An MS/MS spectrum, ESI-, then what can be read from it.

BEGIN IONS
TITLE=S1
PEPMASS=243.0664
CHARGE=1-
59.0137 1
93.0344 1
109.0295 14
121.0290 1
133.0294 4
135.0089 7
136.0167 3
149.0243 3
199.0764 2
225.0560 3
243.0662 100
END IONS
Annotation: [M-H]- of C14H12O4; best candidate, uncertain: O=C(Cc1ccc(O)cc1)c1ccc(O)cc1O. Retention 262 s. CE 30.
Possible structures for C14H12O4 [M-H]- (probability): 66% O=C(Cc1ccc(O)cc1)c1ccc(O)cc1O; 4% 1-(2,5-dihydroxyphenyl)-2-(4-hydroxyphenyl)ethanone, O=C(Cc1ccc(O)cc1)c1cc(O)ccc1O; 4% 1-(2,6-dihydroxyphenyl)-2-(4-hydroxyphenyl)ethanone, O=C(Cc1ccc(O)cc1)c1c(O)cccc1O; 26% not listed
Annotated peaks: 243.0662 precursor; 225.0560 C14H9O3-; 199.0764 C13H11O2-; 149.0243 C8H5O3-; 136.0167 C7H4O3-•; 133.0294 C8H5O2-; 121.0290 C7H5O2-; 109.0295 C6H5O2-; 93.0344 C6H5O-; 59.0137 C2H3O2-

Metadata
Species: Lacticaseibacillus casei
Instrument: Thermo Orbitrap Exploris 120
Preparation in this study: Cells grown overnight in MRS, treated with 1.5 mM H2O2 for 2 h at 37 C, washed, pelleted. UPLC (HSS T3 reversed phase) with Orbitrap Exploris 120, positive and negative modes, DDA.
Run details: treatment: hydrogen peroxide oxidative stress; medium: MRS; time: 2 hours; genotype: wild type; dose: 1.5 mM; material: bacterial cells; method: negative ion mode, reversed phase
Data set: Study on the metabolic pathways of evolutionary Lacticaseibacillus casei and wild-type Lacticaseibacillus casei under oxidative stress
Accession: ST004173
